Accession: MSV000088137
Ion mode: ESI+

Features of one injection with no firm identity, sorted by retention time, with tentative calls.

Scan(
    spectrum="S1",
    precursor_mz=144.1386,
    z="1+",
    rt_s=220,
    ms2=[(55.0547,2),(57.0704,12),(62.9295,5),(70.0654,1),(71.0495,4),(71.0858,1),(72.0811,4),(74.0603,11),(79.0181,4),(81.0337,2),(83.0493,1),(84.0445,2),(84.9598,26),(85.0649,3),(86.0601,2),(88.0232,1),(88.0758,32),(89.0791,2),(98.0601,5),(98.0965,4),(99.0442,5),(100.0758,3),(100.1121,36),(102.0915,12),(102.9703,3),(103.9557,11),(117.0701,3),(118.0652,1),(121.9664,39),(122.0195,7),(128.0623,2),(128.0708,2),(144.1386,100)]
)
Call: Likely formula C8H17NO ([M+H]+, ion C8H18NO+).
Peaks: 55.0547 C4H7+ (loss of C4H11NO); 57.0704 C4H9+ (loss of C4H9NO); 71.0495 C4H7O+ (loss of C4H11N); 72.0811 C4H10N+ (loss of C4H8O); 74.0603 C3H8NO+ (loss of C5H10); 85.0649 C5H9O+ (loss of C3H9N); 86.0601 C4H8NO+ (loss of C4H10); 88.0758 C4H10NO+ (loss of C4H8); 98.0965 C6H12N+ (loss of C2H6O); 100.0758 C5H10NO+ (loss of C3H8); 100.1121 C6H14N+ (loss of C2H4O); 102.0915 C5H12NO+ (loss of C3H6); 144.1386 C8H18NO+ (precursor)

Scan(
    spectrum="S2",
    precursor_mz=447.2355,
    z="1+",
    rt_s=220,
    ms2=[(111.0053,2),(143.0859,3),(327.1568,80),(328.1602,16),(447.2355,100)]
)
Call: Tentatively pravastatin, CCC(C)C(=O)OC1CC(O)C=C2C=CC(C)C(CCC(O)CC(O)CC(=O)O)C21 (C23H36O7, [M+Na]+).
Chance of each structure for C23H36O7 [M+Na]+: 64% pravastatin, CCC(C)C(=O)OC1CC(O)C=C2C=CC(C)C(CCC(O)CC(O)CC(=O)O)C21; 12% CCC(C)C(=O)OC1CC=CC2=CC(O)C(C)C(CCC(O)CC(O)CC(=O)O)C21; 4% CCC(O)CC(O)C(C(=O)O)C1C(C)C=CC2=CC(O)CC(OC(=O)C(C)CC)C21; 3% CCC(C)C(=O)OC1(O)CC(O)C=C2C=CC(C)C(CCCCC(O)CC(=O)O)C21; 17% not listed
Peaks: 143.0859 C11H11+; 327.1568 C18H24NaO4+; 447.2355 C23H36NaO7+ (precursor)

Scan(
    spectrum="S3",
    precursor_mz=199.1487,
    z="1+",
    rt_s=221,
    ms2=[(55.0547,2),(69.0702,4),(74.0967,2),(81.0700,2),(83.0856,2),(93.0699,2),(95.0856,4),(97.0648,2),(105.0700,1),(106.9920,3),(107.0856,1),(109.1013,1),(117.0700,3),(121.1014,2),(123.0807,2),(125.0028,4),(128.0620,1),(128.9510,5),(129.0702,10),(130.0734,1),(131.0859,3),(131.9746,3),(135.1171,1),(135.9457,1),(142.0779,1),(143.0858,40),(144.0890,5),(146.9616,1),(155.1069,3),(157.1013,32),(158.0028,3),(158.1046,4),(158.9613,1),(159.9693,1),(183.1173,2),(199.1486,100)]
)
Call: Ion formula C15H19+; adduct and structure open. A better scan would help confirm this.
Peaks: 69.0702 C5H9+; 81.0700 C6H9+; 83.0856 C6H11+; 93.0699 C7H9+; 95.0856 C7H11+; 117.0700 C9H9+ (loss of C6H10); 129.0702 C10H9+ (loss of C5H10); 131.0859 C10H11+ (loss of C5H8); 143.0858 C11H11+ (loss of C4H8); 157.1013 C12H13+ (loss of C3H6); 199.1486 C15H19+ (precursor)

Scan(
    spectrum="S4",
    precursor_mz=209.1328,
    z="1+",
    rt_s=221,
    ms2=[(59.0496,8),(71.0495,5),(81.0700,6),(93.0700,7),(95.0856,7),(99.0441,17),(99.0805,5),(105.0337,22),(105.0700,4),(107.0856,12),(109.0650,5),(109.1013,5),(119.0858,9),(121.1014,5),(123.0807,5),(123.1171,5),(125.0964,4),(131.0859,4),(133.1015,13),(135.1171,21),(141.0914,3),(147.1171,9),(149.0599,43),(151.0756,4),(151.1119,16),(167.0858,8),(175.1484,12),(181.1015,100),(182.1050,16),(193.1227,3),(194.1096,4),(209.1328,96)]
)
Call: Ion formula C16H17+; adduct and structure open. A better scan would help confirm this.

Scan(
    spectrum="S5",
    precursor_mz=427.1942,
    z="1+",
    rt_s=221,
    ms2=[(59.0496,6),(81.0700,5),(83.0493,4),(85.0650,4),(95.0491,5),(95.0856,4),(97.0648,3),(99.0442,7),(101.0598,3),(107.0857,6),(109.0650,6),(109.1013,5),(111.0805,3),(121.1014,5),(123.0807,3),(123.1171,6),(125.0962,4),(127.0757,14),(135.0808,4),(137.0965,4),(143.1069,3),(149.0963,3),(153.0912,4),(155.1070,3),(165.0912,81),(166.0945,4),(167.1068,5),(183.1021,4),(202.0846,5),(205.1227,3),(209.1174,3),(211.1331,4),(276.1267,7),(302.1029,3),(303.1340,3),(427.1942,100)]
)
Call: Likely formula C19H32O9 ([M+Na]+, ion C19H32NaO9+). A better scan would help confirm this.
Peaks: 59.0496 C3H7O+; 81.0700 C6H9+; 83.0493 C5H7O+; 85.0650 C5H9O+; 95.0491 C6H7O+; 95.0856 C7H11+; 99.0442 C5H7O2+; 107.0857 C8H11+; 109.0650 C7H9O+; 109.1013 C8H13+; 121.1014 C9H13+; 123.1171 C9H15+; 125.0962 C8H13O+; 127.0757 C7H11O2+; 135.0808 C9H11O+; 137.0965 C9H13O+; 143.1069 C8H15O2+; 149.0963 C10H13O+; 153.0912 C9H13O2+; 165.0912 C10H13O2+; 167.1068 C10H15O2+; 183.1021 C10H15O3+; 211.1331 C12H19O3+; 427.1942 C19H32NaO9+ (precursor)

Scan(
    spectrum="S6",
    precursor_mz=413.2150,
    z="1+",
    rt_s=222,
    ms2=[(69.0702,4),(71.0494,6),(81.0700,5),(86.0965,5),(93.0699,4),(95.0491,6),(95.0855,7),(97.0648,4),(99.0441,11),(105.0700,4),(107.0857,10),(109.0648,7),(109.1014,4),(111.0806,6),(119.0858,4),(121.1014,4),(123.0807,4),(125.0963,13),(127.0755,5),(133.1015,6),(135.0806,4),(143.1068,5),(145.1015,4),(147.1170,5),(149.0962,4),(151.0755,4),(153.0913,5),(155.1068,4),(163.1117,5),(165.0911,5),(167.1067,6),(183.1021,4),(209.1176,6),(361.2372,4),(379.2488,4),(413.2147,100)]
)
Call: Low-mass fragments fit 163.1117 C11H15O+, 155.1068 C9H15O2+, 153.0913 C9H13O2+, 151.0755 C9H11O2+, 149.0962 C10H13O+, 147.1170 C11H15+, 145.1015 C11H13+, 143.1068 C8H15O2+, 135.0806 C9H11O+, 133.1015 C10H13+, 127.0755 C7H11O2+, 125.0963 C8H13O+, 123.0807 C8H11O+, 121.1014 C9H13+, 119.0858 C9H11+, 111.0806 C7H11O+, 109.1014 C8H13+, 109.0648 C7H9O+, 107.0857 C8H11+, 105.0700 C8H9+, 99.0441 C5H7O2+, 97.0648 C6H9O+, 95.0855 C7H11+, 95.0491 C6H7O+, 93.0699 C7H9+, 86.0965 C5H12N+, 81.0700 C6H9+, 71.0494 C4H7O+, 69.0702 C5H9+. No confident formula. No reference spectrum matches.

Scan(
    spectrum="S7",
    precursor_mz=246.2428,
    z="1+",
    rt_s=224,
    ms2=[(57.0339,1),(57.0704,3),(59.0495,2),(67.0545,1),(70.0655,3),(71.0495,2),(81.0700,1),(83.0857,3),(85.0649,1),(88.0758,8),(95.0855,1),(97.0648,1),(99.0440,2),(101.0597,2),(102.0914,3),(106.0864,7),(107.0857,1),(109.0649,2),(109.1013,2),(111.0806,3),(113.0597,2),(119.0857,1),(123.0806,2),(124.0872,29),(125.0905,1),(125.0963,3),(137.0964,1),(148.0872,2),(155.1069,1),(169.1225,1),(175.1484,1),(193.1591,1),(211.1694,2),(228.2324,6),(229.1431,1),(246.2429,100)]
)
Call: Ion formula C14H32NO2+; adduct and structure open.
Peaks: 57.0339 C3H5O+; 57.0704 C4H9+; 59.0495 C3H7O+; 71.0495 C4H7O+; 81.0700 C6H9+; 83.0857 C6H11+; 95.0855 C7H11+; 97.0648 C6H9O+; 101.0597 C5H9O2+; 107.0857 C8H11+; 109.1013 C8H13+; 111.0806 C7H11O+; 125.0963 C8H13O+; 228.2324 C14H30NO+ (loss of H2O); 246.2429 C14H32NO2+ (precursor)

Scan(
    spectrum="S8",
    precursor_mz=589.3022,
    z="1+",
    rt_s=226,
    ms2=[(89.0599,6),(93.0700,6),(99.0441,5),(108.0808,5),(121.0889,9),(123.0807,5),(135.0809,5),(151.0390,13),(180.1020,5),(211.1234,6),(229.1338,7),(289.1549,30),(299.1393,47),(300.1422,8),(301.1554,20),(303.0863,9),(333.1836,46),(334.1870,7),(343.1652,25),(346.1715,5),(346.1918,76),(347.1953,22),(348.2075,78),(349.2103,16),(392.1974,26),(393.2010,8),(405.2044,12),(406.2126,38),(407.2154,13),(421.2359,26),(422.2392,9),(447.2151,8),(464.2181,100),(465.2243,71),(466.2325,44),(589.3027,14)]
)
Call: Likely formula C33H40N4O6 ([M+H]+, ion C33H41N4O6+). Likely class: Tetrapyrroles and derivatives.
Chance of each structure for C33H40N4O6 [M+H]+: 10% CC=C1C(=CC2=NC(=Cc3[nH]c(CC4NC(=O)C(CC)=C4C)c(C)c3CCC(=O)O)C(CCC(=O)O)=C2C)NC(=O)C1C (in silico); 90% not listed
Peaks: 93.0700 C7H9+; 99.0441 C5H7O2+; 108.0808 C7H10N+; 123.0807 C8H11O+; 135.0809 C9H11O+; 151.0390 C8H7O3+; 180.1020 C10H14NO2+; 211.1234 C14H15N2+; 229.1338 C14H17N2O+; 289.1549 C16H21N2O3+; 299.1393 C17H19N2O3+; 301.1554 C17H21N2O3+; 303.0863 C16H15O6+; 333.1836 C21H23N3O+•; 343.1652 C19H23N2O4+; 346.1918 C22H24N3O+; 348.2075 C22H26N3O+; 392.1974 C23H26N3O3+; 405.2044 C24H27N3O3+•; 406.2126 C24H28N3O3+; 421.2359 C25H31N3O3+•; 464.2181 C26H30N3O5+; 589.3027 C33H41N4O6+ (precursor)

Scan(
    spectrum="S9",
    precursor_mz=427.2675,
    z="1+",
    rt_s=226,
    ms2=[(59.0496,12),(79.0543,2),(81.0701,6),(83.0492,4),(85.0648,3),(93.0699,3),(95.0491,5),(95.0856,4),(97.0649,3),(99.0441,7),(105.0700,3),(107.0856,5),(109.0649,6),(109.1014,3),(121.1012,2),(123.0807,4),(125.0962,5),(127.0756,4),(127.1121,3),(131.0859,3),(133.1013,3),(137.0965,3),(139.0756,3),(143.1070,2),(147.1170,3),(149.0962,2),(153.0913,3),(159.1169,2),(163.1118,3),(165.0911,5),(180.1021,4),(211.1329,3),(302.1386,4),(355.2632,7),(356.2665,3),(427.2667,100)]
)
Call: Likely the lipid MG 18:1;O3 (C21H40O7, [M+Na]+). Another ion of the same compound would help confirm this.
Peaks: 59.0496 C3H7O+; 79.0543 C6H7+; 81.0701 C6H9+; 83.0492 C5H7O+; 85.0648 C5H9O+; 93.0699 C7H9+; 95.0491 C6H7O+; 95.0856 C7H11+; 97.0649 C6H9O+; 99.0441 C5H7O2+; 105.0700 C8H9+; 107.0856 C8H11+; 109.0649 C7H9O+; 109.1014 C8H13+; 121.1012 C9H13+; 123.0807 C8H11O+; 125.0962 C8H13O+; 127.0756 C7H11O2+; 127.1121 C8H15O+; 131.0859 C10H11+; 133.1013 C10H13+; 137.0965 C9H13O+; 139.0756 C8H11O2+; 143.1070 C8H15O2+; 147.1170 C11H15+; 149.0962 C10H13O+; 153.0913 C9H13O2+; 159.1169 C12H15+; 163.1118 C11H15O+; 165.0911 C10H13O2+; 211.1329 C12H19O3+; 427.2667 C21H40NaO7+ (precursor)

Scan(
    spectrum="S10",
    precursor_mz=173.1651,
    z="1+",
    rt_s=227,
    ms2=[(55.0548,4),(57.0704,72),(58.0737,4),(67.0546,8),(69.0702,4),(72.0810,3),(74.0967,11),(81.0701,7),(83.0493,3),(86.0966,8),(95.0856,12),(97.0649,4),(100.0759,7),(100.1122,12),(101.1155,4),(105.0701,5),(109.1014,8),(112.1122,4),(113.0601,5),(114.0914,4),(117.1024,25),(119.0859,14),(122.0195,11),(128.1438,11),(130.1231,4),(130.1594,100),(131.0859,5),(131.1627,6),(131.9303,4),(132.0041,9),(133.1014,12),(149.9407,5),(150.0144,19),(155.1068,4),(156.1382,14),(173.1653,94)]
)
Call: Tentatively 1,1-dibutylurea, CCCCN(CCCC)C(N)=O or a related isomer (C9H20N2O, [M+H]+). Likely class: Organic carbonic acids and derivatives.
Chance of each structure for C9H20N2O [M+H]+: 38% 1,1-dibutylurea, CCCCN(CCCC)C(N)=O; 62% not listed
Peaks: 57.0704 C4H9+; 67.0546 C5H7+; 69.0702 C5H9+; 74.0967 C4H12N+ (loss of C5H9NO); 81.0701 C6H9+ (loss of C3H12N2O); 86.0966 C5H12N+ (loss of C4H9NO); 95.0856 C7H11+ (loss of C2H10N2O); 100.0759 C5H10NO+ (loss of C4H11N); 100.1122 C6H14N+ (loss of C3H7NO); 109.1014 C8H13+ (loss of CH8N2O); 112.1122 C7H14N+ (loss of C2H7NO); 114.0914 C6H12NO+ (loss of C3H9N); 117.1024 C5H13N2O+ (loss of C4H8); 128.1438 C8H18N+ (loss of CH3NO); 130.1594 C8H20N+ (loss of HNCO); 156.1382 C9H18NO+ (loss of NH3); 173.1653 C9H21N2O+ (precursor)

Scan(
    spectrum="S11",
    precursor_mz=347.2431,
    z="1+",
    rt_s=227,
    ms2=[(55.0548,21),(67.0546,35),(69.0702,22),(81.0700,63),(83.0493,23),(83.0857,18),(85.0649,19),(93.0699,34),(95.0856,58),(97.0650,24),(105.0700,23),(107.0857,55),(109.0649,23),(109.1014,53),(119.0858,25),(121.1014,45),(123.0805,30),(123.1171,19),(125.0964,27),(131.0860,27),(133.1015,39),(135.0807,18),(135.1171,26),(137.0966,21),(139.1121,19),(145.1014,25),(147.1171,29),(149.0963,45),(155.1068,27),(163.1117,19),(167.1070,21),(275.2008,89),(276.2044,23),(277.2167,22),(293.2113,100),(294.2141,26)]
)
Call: Likely formula C18H34O6 ([M+H]+, ion C18H35O6+). Likely class: Fatty Acyls.
Chance of each structure for C18H34O6 [M+H]+: 30% Phloionic acid, O=C(O)CCCCCCCC(O)C(O)CCCCCCCC(=O)O; 70% not listed
Peaks: 55.0548 C4H7+; 67.0546 C5H7+; 69.0702 C5H9+; 81.0700 C6H9+; 83.0493 C5H7O+; 83.0857 C6H11+; 85.0649 C5H9O+; 93.0699 C7H9+; 95.0856 C7H11+; 97.0650 C6H9O+; 105.0700 C8H9+; 107.0857 C8H11+; 109.0649 C7H9O+; 109.1014 C8H13+; 119.0858 C9H11+; 121.1014 C9H13+; 123.0805 C8H11O+; 123.1171 C9H15+; 125.0964 C8H13O+; 131.0860 C10H11+; 133.1015 C10H13+; 135.0807 C9H11O+; 135.1171 C10H15+; 137.0966 C9H13O+; 139.1121 C9H15O+; 145.1014 C11H13+; 147.1171 C11H15+; 149.0963 C10H13O+; 155.1068 C9H15O2+; 163.1117 C11H15O+; 167.1070 C10H15O2+; 275.2008 C18H27O2+ (loss of H8O4); 293.2113 C18H29O3+ (loss of 3 H2O)

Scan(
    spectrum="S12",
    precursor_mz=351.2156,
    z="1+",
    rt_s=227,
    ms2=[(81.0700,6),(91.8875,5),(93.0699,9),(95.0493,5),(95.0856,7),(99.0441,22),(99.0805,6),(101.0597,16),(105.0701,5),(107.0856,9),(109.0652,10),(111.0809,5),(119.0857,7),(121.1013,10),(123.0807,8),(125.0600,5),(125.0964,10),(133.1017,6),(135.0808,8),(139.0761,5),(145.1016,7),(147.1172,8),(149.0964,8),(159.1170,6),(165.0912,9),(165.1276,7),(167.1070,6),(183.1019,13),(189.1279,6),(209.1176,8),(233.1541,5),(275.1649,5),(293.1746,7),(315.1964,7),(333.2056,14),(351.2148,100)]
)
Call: Losses from the precursor: H2O to 333.2056. Low-mass fragments fit 167.1070 C10H15O2+, 165.1276 C11H17O+, 165.0912 C10H13O2+, 159.1170 C12H15+, 149.0964 C10H13O+, 147.1172 C11H15+, 145.1016 C11H13+, 135.0808 C9H11O+, 133.1017 C10H13+, 125.0964 C8H13O+, 125.0600 C7H9O2+, 123.0807 C8H11O+, 121.1013 C9H13+, 119.0857 C9H11+, 111.0809 C7H11O+, 109.0652 C7H9O+, 107.0856 C8H11+, 105.0701 C8H9+, 101.0597 C5H9O2+, 99.0805 C6H11O+, 99.0441 C5H7O2+, 95.0856 C7H11+, 95.0493 C6H7O+, 93.0699 C7H9+, 81.0700 C6H9+. No confident formula. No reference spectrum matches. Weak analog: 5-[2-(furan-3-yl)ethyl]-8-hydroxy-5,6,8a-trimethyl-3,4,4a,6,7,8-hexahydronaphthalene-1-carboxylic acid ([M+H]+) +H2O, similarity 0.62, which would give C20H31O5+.

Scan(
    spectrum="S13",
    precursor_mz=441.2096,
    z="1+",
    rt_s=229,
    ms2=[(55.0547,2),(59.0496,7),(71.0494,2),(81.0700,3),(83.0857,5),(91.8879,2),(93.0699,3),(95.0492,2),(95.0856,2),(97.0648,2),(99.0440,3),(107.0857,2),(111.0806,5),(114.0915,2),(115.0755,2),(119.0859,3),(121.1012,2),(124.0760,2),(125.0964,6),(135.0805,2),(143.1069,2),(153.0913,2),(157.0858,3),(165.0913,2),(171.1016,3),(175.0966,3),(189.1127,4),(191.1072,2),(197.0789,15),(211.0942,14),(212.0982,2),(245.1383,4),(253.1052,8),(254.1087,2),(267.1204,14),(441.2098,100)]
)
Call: Tentative composition C20H34NaO9+.
Peaks: 55.0547 C4H7+; 59.0496 C3H7O+; 71.0494 C4H7O+; 81.0700 C6H9+; 83.0857 C6H11+; 93.0699 C7H9+; 95.0492 C6H7O+; 95.0856 C7H11+; 97.0648 C6H9O+; 99.0440 C5H7O2+; 107.0857 C8H11+; 111.0806 C7H11O+; 115.0755 C6H11O2+; 119.0859 C9H11+; 121.1012 C9H13+; 125.0964 C8H13O+; 135.0805 C9H11O+; 143.1069 C8H15O2+; 153.0913 C9H13O2+; 157.0858 C8H13O3+; 165.0913 C10H13O2+; 171.1016 C9H15O3+; 175.0966 C8H15O4+; 189.1127 C9H17O4+; 191.1072 C12H15O2+; 197.0789 C8H14NaO4+; 211.0942 C9H16NaO4+; 245.1383 C12H21O5+; 253.1052 C11H18NaO5+; 267.1204 C12H20NaO5+; 441.2098 C20H34NaO9+ (precursor)

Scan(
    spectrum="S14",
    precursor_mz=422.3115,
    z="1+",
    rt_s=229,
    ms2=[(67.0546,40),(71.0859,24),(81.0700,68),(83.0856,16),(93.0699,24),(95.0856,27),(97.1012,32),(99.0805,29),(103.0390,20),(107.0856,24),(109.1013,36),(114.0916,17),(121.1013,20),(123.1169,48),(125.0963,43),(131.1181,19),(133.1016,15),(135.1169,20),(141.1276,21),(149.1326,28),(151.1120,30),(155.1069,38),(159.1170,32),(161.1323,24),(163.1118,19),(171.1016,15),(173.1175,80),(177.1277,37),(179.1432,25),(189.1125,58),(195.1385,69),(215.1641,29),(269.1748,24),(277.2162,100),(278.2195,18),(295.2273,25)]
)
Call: Likely the lipid MG 18:1;O3 (C21H40O7, [M+NH4]+).
Peaks: 67.0546 C5H7+; 71.0859 C5H11+; 81.0700 C6H9+; 83.0856 C6H11+; 93.0699 C7H9+; 95.0856 C7H11+; 97.1012 C7H13+; 99.0805 C6H11O+; 103.0390 C4H7O3+; 107.0856 C8H11+; 109.1013 C8H13+; 121.1013 C9H13+; 123.1169 C9H15+; 125.0963 C8H13O+; 133.1016 C10H13+; 135.1169 C10H15+; 141.1276 C9H17O+; 149.1326 C11H17+; 151.1120 C10H15O+; 155.1069 C9H15O2+; 159.1170 C12H15+; 161.1323 C12H17+; 163.1118 C11H15O+; 171.1016 C9H15O3+; 173.1175 C9H17O3+; 177.1277 C12H17O+; 179.1432 C12H19O+; 189.1125 C9H17O4+; 195.1385 C12H19O2+; 215.1641 C12H23O3+; 277.2162 C18H29O2+; 295.2273 C18H31O3+

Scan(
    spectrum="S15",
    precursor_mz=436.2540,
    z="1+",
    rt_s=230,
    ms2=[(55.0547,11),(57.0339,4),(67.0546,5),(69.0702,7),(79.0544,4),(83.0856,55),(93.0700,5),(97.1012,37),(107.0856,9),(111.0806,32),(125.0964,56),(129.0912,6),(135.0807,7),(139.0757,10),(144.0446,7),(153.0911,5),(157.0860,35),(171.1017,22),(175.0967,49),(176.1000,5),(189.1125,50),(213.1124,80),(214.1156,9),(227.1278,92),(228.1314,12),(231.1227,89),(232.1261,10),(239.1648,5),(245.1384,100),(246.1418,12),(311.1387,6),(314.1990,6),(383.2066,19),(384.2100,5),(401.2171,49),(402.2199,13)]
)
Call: Tentative composition C20H38NO9+.
Peaks: 55.0547 C4H7+; 57.0339 C3H5O+; 67.0546 C5H7+; 69.0702 C5H9+; 79.0544 C6H7+; 83.0856 C6H11+; 93.0700 C7H9+; 97.1012 C7H13+; 107.0856 C8H11+; 111.0806 C7H11O+; 125.0964 C8H13O+; 129.0912 C7H13O2+; 135.0807 C9H11O+; 139.0757 C8H11O2+; 153.0911 C9H13O2+; 157.0860 C8H13O3+; 171.1017 C9H15O3+; 175.0967 C8H15O4+; 189.1125 C9H17O4+; 213.1124 C11H17O4+; 227.1278 C12H19O4+; 231.1227 C11H19O5+; 239.1648 C14H23O3+; 245.1384 C12H21O5+; 383.2066 C20H31O7+ (loss of 2 H2O + NH3); 401.2171 C20H33O8+ (loss of H2O + NH3)

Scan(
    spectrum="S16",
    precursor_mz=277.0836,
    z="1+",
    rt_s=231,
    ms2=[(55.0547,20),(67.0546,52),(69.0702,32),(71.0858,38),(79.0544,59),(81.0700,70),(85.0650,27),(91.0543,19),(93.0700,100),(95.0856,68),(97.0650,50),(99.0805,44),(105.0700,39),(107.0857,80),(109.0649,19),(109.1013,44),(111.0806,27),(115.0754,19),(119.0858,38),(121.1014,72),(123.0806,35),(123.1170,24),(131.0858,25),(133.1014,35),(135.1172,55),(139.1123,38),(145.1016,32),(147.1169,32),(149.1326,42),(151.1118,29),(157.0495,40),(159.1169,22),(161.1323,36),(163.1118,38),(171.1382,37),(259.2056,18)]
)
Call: Ranked ion formulas (unconfirmed): C11H18O6P+ 0.64. Top candidate: [M+H]+ of C11H17O6P. If C11H18O6P+: fragments: 151.1118 C10H15O+, 147.1169 C11H15+, 145.1016 C11H13+, 139.1123 C9H15O+, 135.1172 C10H15+, 133.1014 C10H13+, 131.0858 C10H11+, 123.1170 C9H15+, 123.0806 C8H11O+, 121.1014 C9H13+, 119.0858 C9H11+, 115.0754 C6H11O2+, 111.0806 C7H11O+, 109.1013 C8H13+, 109.0649 C7H9O+, 107.0857 C8H11+, 105.0700 C8H9+, 99.0805 C6H11O+, 97.0650 C6H9O+, 95.0856 C7H11+, 93.0700 C7H9+, 91.0543 C7H7+, 85.0650 C5H9O+, 81.0700 C6H9+, 79.0544 C6H7+, 71.0858 C5H11+, 69.0702 C5H9+, 67.0546 C5H7+, 55.0547 C4H7+. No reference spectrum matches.
